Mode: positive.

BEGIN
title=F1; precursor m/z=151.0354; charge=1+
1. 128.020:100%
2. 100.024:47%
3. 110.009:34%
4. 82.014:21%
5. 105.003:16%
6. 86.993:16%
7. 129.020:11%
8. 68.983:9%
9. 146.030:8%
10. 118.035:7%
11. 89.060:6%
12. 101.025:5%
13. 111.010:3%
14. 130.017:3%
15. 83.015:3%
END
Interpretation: Likely magnesium adduct ion: MgC5H7N2O2+. (p = 0.79). Retention time: 3.7 min.

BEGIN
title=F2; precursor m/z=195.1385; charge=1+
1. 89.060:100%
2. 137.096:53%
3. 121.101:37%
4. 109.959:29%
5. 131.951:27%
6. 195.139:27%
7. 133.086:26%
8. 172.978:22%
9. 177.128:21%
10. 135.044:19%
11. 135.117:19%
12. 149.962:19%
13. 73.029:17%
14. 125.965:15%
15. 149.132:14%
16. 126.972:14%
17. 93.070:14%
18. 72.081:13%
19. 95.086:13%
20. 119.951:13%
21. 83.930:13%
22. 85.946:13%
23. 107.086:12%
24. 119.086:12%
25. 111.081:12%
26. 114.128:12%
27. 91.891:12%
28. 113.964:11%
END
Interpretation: Likely formula C12H18O2 ([M+H]+, ion C12H19O2+). (p = 0.90). Retention time: 3.6 min.
Annotated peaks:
m/z 195.139 C12H19O2+ (precursor)
m/z 177.128 C12H17O+ loss of H2O
m/z 149.132 C11H17+ loss of CH2O2
m/z 137.096 C9H13O+ loss of C3H6O
m/z 135.117 C10H15+ loss of C2H4O2
m/z 121.101 C9H13+ loss of C3H6O2
m/z 119.086 C9H11+ loss of C3H8O2
m/z 111.081 C7H11O+ loss of C5H8O
m/z 107.086 C8H11+ loss of C4H8O2
m/z 95.086 C7H11+ loss of C5H8O2
m/z 93.070 C7H9+ loss of C5H10O2
m/z 73.029 C3H5O2+ loss of C9H14

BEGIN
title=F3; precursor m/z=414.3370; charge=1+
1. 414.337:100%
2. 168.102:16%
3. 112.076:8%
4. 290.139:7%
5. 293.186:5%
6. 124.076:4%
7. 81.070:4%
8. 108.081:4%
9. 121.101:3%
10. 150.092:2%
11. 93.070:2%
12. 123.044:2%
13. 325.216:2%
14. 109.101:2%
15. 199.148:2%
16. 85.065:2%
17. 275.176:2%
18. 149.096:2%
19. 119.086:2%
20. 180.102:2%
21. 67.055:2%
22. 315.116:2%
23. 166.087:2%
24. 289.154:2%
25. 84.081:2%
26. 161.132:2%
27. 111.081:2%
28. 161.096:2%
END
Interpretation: Tentative composition C27H44NO2+. (p = 0.55). Retention time: 3.7 min.
Annotated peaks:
m/z 414.337 C27H44NO2+ (precursor)
m/z 199.148 C15H19+
m/z 180.102 C10H14NO2+
m/z 168.102 C9H14NO2+
m/z 166.087 C9H12NO2+
m/z 161.132 C12H17+
m/z 161.096 C11H13O+
m/z 150.092 C9H12NO+
m/z 149.096 C10H13O+
m/z 124.076 C7H10NO+
m/z 123.044 C7H7O2+
m/z 121.101 C9H13+
m/z 119.086 C9H11+
m/z 112.076 C6H10NO+
m/z 111.081 C7H11O+
m/z 109.101 C8H13+
m/z 108.081 C7H10N+
m/z 93.070 C7H9+
m/z 85.065 C5H9O+
m/z 84.081 C5H10N+
m/z 81.070 C6H9+
m/z 67.055 C5H7+

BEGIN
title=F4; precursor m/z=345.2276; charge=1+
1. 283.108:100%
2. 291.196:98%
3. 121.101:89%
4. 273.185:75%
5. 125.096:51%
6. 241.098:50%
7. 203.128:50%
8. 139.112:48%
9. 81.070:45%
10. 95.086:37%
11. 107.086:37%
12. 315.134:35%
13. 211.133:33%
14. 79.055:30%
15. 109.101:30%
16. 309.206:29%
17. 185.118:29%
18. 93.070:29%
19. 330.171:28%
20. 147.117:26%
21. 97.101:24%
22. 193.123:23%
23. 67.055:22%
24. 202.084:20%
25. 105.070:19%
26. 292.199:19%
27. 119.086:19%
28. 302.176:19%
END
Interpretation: Likely formula C18H32O6 ([M+H]+, ion C18H33O6+). (p = 0.77). Retention time: 3.6 min.
Annotated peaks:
m/z 309.206 C18H29O4+ loss of 2 H2O
m/z 291.196 C18H27O3+ loss of 3 H2O
m/z 273.185 C18H25O2+ loss of H8O4
m/z 211.133 C12H19O3+ loss of C6H14O3
m/z 203.128 C10H19O4+ loss of C8H14O2
m/z 185.118 C10H17O3+ loss of C8H16O3
m/z 147.117 C11H15+ loss of C7H18O6
m/z 139.112 C9H15O+
m/z 125.096 C8H13O+
m/z 121.101 C9H13+
m/z 119.086 C9H11+
m/z 109.101 C8H13+
m/z 107.086 C8H11+
m/z 105.070 C8H9+
m/z 97.101 C7H13+
m/z 95.086 C7H11+
m/z 93.070 C7H9+
m/z 81.070 C6H9+
m/z 79.055 C6H7+
m/z 67.055 C5H7+

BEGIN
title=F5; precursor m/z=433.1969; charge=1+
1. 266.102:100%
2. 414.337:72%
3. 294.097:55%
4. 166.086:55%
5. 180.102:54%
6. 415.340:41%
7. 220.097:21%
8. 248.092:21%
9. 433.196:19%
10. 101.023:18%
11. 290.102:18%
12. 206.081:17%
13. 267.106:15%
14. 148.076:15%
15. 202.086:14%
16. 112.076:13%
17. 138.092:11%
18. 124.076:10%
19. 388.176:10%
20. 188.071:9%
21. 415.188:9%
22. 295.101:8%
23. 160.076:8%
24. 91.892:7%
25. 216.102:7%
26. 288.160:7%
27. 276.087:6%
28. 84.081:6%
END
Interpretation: Likely formula C22H28N2O7 ([M+H]+, ion C22H29N2O7+). This scan alone may not settle the call. (p = 0.72). Retention time: 3.6 min.
Annotated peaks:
m/z 433.196 C22H29N2O7+ (precursor)
m/z 415.188 C22H27N2O6+ loss of H2O
m/z 388.176 C21H26NO6+ loss of CH3NO
m/z 294.097 C14H16NO6+ loss of C8H13NO
m/z 290.102 C15H16NO5+ loss of C7H13NO2
m/z 288.160 C17H22NO3+ loss of C5H7NO4
m/z 276.087 C14H14NO5+ loss of C8H15NO2
m/z 266.102 C13H16NO5+ loss of C9H13NO2
m/z 248.092 C13H14NO4+ loss of C9H15NO3
m/z 220.097 C12H14NO3+
m/z 216.102 C13H14NO2+
m/z 206.081 C11H12NO3+
m/z 202.086 C12H12NO2+
m/z 188.071 C11H10NO2+
m/z 180.102 C10H14NO2+
m/z 166.086 C9H12NO2+
m/z 160.076 C10H10NO+
m/z 148.076 C9H10NO+
m/z 138.092 C8H12NO+
m/z 124.076 C7H10NO+
m/z 112.076 C6H10NO+
m/z 101.023 C4H5O3+
m/z 84.081 C5H10N+

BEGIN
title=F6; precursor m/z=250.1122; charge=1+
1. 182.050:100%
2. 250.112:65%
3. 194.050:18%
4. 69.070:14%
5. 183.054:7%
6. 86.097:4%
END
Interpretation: Tentatively N-(3-methylbut-2-enyl)-2-methylsulfanyl-7H-purin-6-amine, CSc1nc(NCC=C(C)C)c2[nH]cnc2n1 (C11H15N5S, [M+H]+). (p = 0.62). Retention time: 3.8 min.
Chance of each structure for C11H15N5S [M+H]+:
N-(3-methylbut-2-enyl)-2-methylsulfanyl-7H-purin-6-amine, CSc1nc(NCC=C(C)C)c2[nH]cnc2n1: 0.62
not listed: 0.38
Annotated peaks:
m/z 250.112 C11H16N5S+ (precursor)
m/z 194.050 C7H8N5S+ loss of C4H8
m/z 182.050 C6H8N5S+ loss of C5H8
m/z 86.097 C5H12N+ loss of C6H4N4S
m/z 69.070 C5H9+ loss of C6H7N5S

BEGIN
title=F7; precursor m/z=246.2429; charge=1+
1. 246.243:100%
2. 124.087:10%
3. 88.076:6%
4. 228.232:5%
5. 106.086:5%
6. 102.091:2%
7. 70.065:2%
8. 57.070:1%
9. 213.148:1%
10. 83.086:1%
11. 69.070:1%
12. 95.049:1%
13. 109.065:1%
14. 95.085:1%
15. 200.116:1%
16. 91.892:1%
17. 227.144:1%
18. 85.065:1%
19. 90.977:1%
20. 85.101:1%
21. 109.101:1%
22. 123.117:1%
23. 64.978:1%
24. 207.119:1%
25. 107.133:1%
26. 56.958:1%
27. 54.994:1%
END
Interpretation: Ion formula C14H32NO2+; adduct and structure open. Likely class: Fatty Acyls. (p = 1.00). Retention time: 3.7 min.
Annotated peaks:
m/z 246.243 C14H32NO2+ (precursor)
m/z 228.232 C14H30NO+ loss of H2O
m/z 123.117 C9H15+ loss of C5H17NO2
m/z 109.101 C8H13+ loss of C6H19NO2
m/z 95.085 C7H11+ loss of C7H21NO2
m/z 85.101 C6H13+ loss of C8H19NO2
m/z 85.065 C5H9O+ loss of C9H23NO
m/z 83.086 C6H11+ loss of C8H21NO2
m/z 69.070 C5H9+ loss of C9H23NO2
m/z 57.070 C4H9+ loss of C10H23NO2

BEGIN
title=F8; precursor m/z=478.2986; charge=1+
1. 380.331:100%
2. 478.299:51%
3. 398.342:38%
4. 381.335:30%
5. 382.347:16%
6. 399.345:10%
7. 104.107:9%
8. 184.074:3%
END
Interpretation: Tentative composition C27H44NO4S+. Likely class: Steroids and steroid derivatives. (p = 0.63). Retention time: 3.7 min.
Annotated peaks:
m/z 478.299 C27H44NO4S+ (precursor)
m/z 398.342 C27H44NO+ loss of SO3
m/z 382.347 C27H44N+ loss of O4S
m/z 380.331 C27H42N+ loss of H2O4S
m/z 104.107 C5H14NO+

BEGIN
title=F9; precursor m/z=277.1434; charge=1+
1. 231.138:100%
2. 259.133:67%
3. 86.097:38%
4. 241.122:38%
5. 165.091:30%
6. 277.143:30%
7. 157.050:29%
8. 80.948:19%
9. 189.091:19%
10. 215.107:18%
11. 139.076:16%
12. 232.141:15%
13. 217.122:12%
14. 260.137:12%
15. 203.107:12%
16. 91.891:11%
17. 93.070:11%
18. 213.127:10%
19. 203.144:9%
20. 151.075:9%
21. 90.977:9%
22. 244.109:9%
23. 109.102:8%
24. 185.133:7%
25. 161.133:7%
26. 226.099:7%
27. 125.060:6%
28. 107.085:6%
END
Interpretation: Mass differences fit H2O to 259.133, 2 H2O to 241.122, CH2O2 to 231.138, C2H4O2 to 217.122. By mass alone: 161.133 C12H17+, 157.050 C7H9O4+, 139.076 C8H11O2+, 125.060 C7H9O2+, 109.102 C8H13+, 107.085 C8H11+, 93.070 C7H9+, 86.097 C5H12N+. Possible markers: 86.097 (leucine or isoleucine immonium). Retention time: 3.7 min.

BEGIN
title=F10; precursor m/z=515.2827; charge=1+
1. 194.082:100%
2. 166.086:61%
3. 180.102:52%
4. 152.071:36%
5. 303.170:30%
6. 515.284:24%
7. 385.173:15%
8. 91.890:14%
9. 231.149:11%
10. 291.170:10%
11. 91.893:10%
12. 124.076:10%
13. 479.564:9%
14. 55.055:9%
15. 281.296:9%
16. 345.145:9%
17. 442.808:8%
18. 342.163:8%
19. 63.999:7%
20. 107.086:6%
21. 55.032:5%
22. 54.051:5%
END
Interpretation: Tentative composition C28H37F2N4O3+. (p = 0.65). Retention time: 3.6 min.
Annotated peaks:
m/z 515.284 C28H37F2N4O3+ (precursor)
m/z 385.173 C22H23F2N2O2+ loss of C6H14N2O
m/z 303.170 C17H23N2O3+
m/z 291.170 C16H23N2O3+
m/z 231.149 C14H19N2O+
m/z 194.082 C10H12NO3+
m/z 180.102 C10H14NO2+
m/z 166.086 C9H12NO2+
m/z 152.071 C8H10NO2+
m/z 107.086 C8H11+
m/z 63.999 CF2N+
m/z 55.055 C4H7+

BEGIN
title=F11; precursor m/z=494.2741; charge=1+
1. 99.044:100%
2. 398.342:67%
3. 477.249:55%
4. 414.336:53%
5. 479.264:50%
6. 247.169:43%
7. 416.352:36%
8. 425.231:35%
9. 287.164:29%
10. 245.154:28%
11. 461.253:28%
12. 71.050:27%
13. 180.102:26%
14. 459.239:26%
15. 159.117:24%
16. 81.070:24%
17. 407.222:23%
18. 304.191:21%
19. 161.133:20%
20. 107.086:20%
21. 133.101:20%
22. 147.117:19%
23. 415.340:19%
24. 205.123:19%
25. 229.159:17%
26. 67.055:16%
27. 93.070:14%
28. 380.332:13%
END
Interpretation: Mass differences fit NH3 to 477.249. By mass alone: 161.133 C12H17+, 159.117 C12H15+, 147.117 C11H15+, 133.101 C10H13+, 107.086 C8H11+, 99.044 C5H7O2+, 93.070 C7H9+, 81.070 C6H9+, 71.050 C4H7O+, 67.055 C5H7+. Retention time: 3.7 min.

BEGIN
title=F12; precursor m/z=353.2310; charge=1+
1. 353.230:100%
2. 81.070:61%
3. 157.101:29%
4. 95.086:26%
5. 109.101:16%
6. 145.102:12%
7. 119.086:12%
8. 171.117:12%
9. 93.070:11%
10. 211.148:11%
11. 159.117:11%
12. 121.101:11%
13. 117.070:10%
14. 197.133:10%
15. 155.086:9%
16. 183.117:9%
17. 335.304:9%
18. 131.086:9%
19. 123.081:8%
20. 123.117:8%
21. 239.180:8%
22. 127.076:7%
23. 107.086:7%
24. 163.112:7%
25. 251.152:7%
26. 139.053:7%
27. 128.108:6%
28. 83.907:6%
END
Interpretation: Tentative composition C18H34NaO5+. This scan alone may not settle the call. (p = 0.61). Retention time: 3.7 min.
Annotated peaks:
m/z 353.230 C18H34NaO5+ (precursor)
m/z 211.148 C16H19+ loss of C2H15NaO5
m/z 197.133 C15H17+ loss of C3H17NaO5
m/z 183.117 C14H15+ loss of C4H19NaO5
m/z 171.117 C13H15+ loss of C5H19NaO5
m/z 163.112 C11H15O+ loss of C7H19NaO4
m/z 159.117 C12H15+ loss of C6H19NaO5
m/z 157.101 C12H13+ loss of C6H21NaO5
m/z 155.086 C12H11+ loss of C6H23NaO5
m/z 145.102 C11H13+
m/z 131.086 C10H11+
m/z 127.076 C7H11O2+
m/z 123.117 C9H15+
m/z 123.081 C8H11O+
m/z 121.101 C9H13+
m/z 119.086 C9H11+
m/z 117.070 C9H9+
m/z 109.101 C8H13+
m/z 107.086 C8H11+
m/z 95.086 C7H11+
m/z 93.070 C7H9+
m/z 81.070 C6H9+

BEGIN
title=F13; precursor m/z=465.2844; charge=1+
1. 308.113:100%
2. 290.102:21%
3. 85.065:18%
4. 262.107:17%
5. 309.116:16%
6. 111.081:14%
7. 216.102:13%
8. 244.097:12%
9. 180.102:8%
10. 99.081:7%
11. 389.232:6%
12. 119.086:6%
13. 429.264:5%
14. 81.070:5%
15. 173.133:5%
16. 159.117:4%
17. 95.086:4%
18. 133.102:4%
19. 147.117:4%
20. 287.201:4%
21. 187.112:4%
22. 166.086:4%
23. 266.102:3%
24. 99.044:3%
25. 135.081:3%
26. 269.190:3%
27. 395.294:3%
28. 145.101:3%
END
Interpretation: Ion formula C26H41O7+; adduct and structure open. This scan alone may not settle the call. Some main peaks are unassigned, so the spectrum may be mixed. Retention time: 3.6 min.

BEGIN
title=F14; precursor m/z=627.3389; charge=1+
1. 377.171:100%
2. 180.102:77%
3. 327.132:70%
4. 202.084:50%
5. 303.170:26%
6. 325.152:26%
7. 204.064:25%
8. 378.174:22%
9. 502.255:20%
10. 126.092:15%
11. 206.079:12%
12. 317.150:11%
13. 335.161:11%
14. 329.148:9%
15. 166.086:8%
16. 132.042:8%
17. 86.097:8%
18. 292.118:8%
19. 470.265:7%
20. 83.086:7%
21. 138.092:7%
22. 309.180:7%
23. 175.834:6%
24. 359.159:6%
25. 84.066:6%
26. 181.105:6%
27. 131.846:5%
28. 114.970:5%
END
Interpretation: Likely formula C33H46N4O8 ([M+H]+, ion C33H47N4O8+). Likely class: Tetrapyrroles and derivatives. This scan alone may not settle the call. (p = 0.87). Retention time: 3.6 min.
Annotated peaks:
m/z 502.255 C26H36N3O7+ loss of C7H11NO
m/z 470.265 C26H36N3O5+ loss of C7H11NO3
m/z 377.171 C19H25N2O6+
m/z 335.161 C17H23N2O5+
m/z 327.132 C15H21NO7+•
m/z 325.152 C14H21N4O5+
m/z 317.150 C17H21N2O4+
m/z 309.180 C16H25N2O4+
m/z 303.170 C17H23N2O3+
m/z 292.118 C15H18NO5+
m/z 180.102 C10H14NO2+
m/z 166.086 C9H12NO2+
m/z 138.092 C8H12NO+
m/z 126.092 C7H12NO+
m/z 86.097 C5H12N+
m/z 83.086 C6H11+

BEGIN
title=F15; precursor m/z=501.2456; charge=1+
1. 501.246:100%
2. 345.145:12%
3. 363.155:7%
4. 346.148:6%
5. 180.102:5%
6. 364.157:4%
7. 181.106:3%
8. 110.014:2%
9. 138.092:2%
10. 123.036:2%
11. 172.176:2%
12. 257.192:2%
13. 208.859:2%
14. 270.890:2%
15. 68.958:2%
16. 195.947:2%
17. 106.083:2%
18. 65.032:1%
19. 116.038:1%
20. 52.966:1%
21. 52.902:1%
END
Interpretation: Ion formula C26H38NaO8+; adduct and structure open. This ion alone may not settle the call. Retention time: 3.6 min.

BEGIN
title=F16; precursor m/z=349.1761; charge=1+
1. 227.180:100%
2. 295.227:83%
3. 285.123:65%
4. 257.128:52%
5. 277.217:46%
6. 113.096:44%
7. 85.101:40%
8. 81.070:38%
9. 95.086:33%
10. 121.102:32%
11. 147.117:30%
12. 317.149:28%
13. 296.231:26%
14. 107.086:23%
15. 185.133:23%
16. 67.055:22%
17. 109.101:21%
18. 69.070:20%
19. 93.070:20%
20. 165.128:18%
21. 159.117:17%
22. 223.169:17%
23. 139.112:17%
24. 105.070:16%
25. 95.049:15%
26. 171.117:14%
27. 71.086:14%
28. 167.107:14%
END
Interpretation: Likely formula C18H24N2O5 ([M+H]+, ion C18H25N2O5+). This scan alone may not settle the call. (p = 0.86). Retention time: 3.7 min.
Annotated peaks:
m/z 317.149 C17H21N2O4+ loss of CH4O
m/z 285.123 C16H17N2O3+ loss of C2H8O2
m/z 257.128 C15H17N2O2+ loss of C3H8O3
m/z 227.180 C17H23+ loss of CH2N2O5
m/z 223.169 C14H23O2+ loss of C4H2N2O3
m/z 185.133 C14H17+ loss of C4H8N2O5
m/z 171.117 C13H15+ loss of C5H10N2O5
m/z 167.107 C10H15O2+ loss of C8H10N2O3
m/z 165.128 C11H17O+ loss of C7H8N2O4
m/z 159.117 C12H15+ loss of C6H10N2O5
m/z 147.117 C11H15+
m/z 139.112 C9H15O+
m/z 121.102 C9H13+
m/z 113.096 C7H13O+
m/z 109.101 C8H13+
m/z 107.086 C8H11+
m/z 105.070 C8H9+
m/z 95.086 C7H11+
m/z 95.049 C6H7O+
m/z 93.070 C7H9+
m/z 85.101 C6H13+
m/z 81.070 C6H9+
m/z 71.086 C5H11+
m/z 69.070 C5H9+
m/z 67.055 C5H7+

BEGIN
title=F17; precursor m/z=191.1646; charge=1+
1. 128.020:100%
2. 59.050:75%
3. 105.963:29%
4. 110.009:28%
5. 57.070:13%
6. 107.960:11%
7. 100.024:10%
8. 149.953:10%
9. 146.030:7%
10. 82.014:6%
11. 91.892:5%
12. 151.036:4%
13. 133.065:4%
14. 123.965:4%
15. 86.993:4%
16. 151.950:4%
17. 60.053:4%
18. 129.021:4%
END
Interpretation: Likely formula C10H22O3 ([M+H]+, ion C10H23O3+). Some main peaks are unassigned, so the spectrum may be mixed. Retention time: 3.7 min.

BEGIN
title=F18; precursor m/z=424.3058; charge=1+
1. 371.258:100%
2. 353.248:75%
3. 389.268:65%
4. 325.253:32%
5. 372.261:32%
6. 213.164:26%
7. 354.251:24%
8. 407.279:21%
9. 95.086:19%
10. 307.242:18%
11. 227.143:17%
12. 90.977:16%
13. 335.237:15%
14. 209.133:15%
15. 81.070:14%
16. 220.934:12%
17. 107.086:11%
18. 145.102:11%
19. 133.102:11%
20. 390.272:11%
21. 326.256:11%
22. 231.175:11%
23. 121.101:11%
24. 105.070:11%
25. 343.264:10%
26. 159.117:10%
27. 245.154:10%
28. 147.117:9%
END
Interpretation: Likely 3-alpha-7-beta-12-keto, CC(CCC(=O)O)C1CCC2C3C(O)CC4CC(O)CCC4(C)C3CC(=O)C12C or a close isomer (C24H38O5, [M+NH4]+). Likely class: Steroids and steroid derivatives. (p = 0.84). Retention time: 3.7 min.
Chance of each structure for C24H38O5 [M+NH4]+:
3-alpha-7-beta-12-keto, CC(CCC(=O)O)C1CCC2C3C(O)CC4CC(O)CCC4(C)C3CC(=O)C12C: 0.46
CC(CCC(=O)O)C1CCC2C3C(=O)C(O)C4CC(O)CCC4(C)C3CCC12C: 0.05
3alpha,12beta-Dihydroxy-11-oxo-5beta-cholan-24-oic Acid, CC(CCC(=O)O)C1CCC2C3CCC4CC(O)CCC4(C)C3C(=O)C(O)C12C: 0.04
CC(CCC(=O)O)C1CCC2C3OC(=O)CC4CC(O)CCC4(C)C3CCC12C: 0.03
CC(CCC(=O)O)C1CC(=O)C2C3CCC4CC(O)CCC4(C)C3CC(O)C12C: 0.03
not listed: 0.39
Annotated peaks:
m/z 407.279 C24H39O5+ loss of NH3
m/z 389.268 C24H37O4+ loss of H2O + NH3
m/z 371.258 C24H35O3+ loss of 2 H2O + NH3
m/z 353.248 C24H33O2+ loss of H9NO3
m/z 343.264 C23H35O2+ loss of CH7NO3
m/z 335.237 C24H31O+ loss of H11NO4
m/z 325.253 C23H33O+ loss of CH9NO4
m/z 307.242 C23H31+ loss of CH11NO5
m/z 231.175 C16H23O+ loss of C8H19NO4
m/z 227.143 C16H19O+ loss of C8H23NO4
m/z 213.164 C16H21+
m/z 209.133 C16H17+
m/z 159.117 C12H15+
m/z 147.117 C11H15+
m/z 145.102 C11H13+
m/z 133.102 C10H13+
m/z 121.101 C9H13+
m/z 107.086 C8H11+
m/z 105.070 C8H9+
m/z 95.086 C7H11+
m/z 81.070 C6H9+

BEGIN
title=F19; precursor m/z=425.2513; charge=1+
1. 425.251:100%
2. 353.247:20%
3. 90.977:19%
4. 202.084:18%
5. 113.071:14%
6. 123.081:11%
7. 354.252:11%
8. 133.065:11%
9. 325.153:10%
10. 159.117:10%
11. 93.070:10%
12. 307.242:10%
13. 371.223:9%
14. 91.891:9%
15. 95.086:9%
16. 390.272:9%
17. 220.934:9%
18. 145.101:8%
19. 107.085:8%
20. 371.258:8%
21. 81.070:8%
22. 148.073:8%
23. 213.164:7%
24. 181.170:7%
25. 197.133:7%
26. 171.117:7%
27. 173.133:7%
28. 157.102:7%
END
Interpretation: Tentative composition C21H38NaO7+. This ion alone may not settle the call. Retention time: 3.6 min.

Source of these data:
Source: Homo sapiens
Instrument: Q Exactive
Study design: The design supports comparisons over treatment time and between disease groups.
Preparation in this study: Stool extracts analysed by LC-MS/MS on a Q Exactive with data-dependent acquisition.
Run details: clinical group: inflammatory bowel disease; material: feces; time: week 2
Project: Untargeted Metabolomics Samples UCSD
Keywords: untargeted metabolomics, LCMS
